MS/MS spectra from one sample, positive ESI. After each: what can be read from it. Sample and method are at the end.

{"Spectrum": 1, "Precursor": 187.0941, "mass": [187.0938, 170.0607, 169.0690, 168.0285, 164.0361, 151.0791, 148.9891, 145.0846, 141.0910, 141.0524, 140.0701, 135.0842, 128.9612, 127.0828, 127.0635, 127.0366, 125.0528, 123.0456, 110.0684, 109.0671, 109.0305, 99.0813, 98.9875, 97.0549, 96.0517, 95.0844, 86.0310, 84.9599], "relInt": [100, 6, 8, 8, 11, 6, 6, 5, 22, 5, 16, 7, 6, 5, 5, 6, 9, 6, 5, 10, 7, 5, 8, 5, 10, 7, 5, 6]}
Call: Precursor loses C2H6O to 141.0524. By mass alone: 140.0701 C7H10NO2+. Formula: undetermined. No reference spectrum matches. RT 0.6 min.

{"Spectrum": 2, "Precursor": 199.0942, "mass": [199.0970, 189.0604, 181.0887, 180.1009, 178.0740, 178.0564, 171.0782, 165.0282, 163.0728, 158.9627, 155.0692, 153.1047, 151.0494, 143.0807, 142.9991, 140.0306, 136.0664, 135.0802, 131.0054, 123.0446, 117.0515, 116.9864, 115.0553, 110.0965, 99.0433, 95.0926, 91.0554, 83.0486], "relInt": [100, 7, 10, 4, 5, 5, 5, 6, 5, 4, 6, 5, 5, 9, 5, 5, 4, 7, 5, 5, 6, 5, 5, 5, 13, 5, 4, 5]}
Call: Precursor loses 2 H2O to 163.0728. By mass alone: 143.0807 C6H11N2O2+. Formula: undetermined. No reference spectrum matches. RT 0.7 min.

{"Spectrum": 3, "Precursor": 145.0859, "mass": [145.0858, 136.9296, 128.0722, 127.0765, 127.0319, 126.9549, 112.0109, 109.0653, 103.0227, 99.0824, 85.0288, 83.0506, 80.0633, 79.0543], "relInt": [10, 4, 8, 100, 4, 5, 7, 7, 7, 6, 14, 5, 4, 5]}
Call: The ion is C7H13O3+. This scan alone may not settle the call. RT 0.6 min.

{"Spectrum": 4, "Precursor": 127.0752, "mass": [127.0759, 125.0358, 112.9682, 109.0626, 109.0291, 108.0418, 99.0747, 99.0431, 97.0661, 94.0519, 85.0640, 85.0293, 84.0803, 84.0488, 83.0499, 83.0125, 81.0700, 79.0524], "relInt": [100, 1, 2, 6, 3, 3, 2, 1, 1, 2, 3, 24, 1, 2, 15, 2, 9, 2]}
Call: The ion is C7H11O2+. This scan alone may not settle the call. RT 0.6 min.

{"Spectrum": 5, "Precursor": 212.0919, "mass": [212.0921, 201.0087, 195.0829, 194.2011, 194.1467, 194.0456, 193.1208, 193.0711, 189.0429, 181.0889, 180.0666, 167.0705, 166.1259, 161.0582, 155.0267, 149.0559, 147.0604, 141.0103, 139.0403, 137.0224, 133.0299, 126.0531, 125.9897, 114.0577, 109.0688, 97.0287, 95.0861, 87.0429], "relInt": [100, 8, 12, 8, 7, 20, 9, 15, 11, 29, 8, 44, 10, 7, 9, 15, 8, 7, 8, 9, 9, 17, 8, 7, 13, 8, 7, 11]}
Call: Ion formula probably C10H14NO4+. RT 0.5 min.

{"Spectrum": 6, "Precursor": 221.0589, "mass": [221.0593, 212.1155, 203.0893, 187.0877, 186.0888, 186.0452, 185.0825, 174.0810, 174.0646, 172.0747, 170.0343, 168.0557, 160.0856, 159.0781, 158.0609, 152.0160, 149.0564, 145.0993, 143.0700, 140.9836, 138.0943, 131.0599, 125.0620, 121.0990, 108.0663, 107.0611, 100.9914, 81.0707], "relInt": [100, 2, 2, 7, 42, 2, 21, 2, 2, 2, 2, 4, 1, 2, 2, 2, 3, 2, 3, 2, 1, 2, 7, 1, 7, 1, 2, 1], "label": ["C10H10ClN4+ (precursor)", "", "", "", "C10H10N4+•", "", "C10H9N4+ (loss of HCl)", "", "", "", "", "", "", "", "", "", "", "", "", "", "", "", "", "", "", "", "", ""]}
Call: Ion C10H10ClN4+, likely [M+H]+ of C10H9ClN4; structure open. This scan alone may not settle the call. RT 0.7 min.

{"Spectrum": 7, "Precursor": 141.0910, "mass": [141.0905, 137.9930, 127.0300, 125.0569, 124.0360, 123.0786, 122.0231, 119.0563, 119.0143, 118.9399, 112.1149, 98.9800, 98.0660, 97.0644, 96.0940, 85.0650, 85.0278], "relInt": [56, 3, 4, 5, 9, 12, 7, 6, 6, 3, 3, 4, 18, 100, 3, 3, 4], "label": ["C8H13O2+ (precursor)", "", "", "", "", "", "", "", "", "", "", "", "", "C6H9O+ (loss of C2H4O)", "", "", "C4H5O2+ (loss of C4H8)"]}
Call: The ion is C8H13O2+. This scan alone may not settle the call. RT 0.7 min.

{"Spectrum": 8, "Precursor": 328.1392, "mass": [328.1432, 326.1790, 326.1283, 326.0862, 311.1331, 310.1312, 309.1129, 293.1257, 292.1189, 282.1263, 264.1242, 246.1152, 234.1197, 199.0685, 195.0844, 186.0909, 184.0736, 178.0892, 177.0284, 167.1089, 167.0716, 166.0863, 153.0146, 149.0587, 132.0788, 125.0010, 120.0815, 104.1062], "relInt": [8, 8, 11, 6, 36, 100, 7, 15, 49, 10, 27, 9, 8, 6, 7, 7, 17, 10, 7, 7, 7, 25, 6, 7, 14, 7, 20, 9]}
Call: The ion is C15H22NO7+. RT 0.5 min.
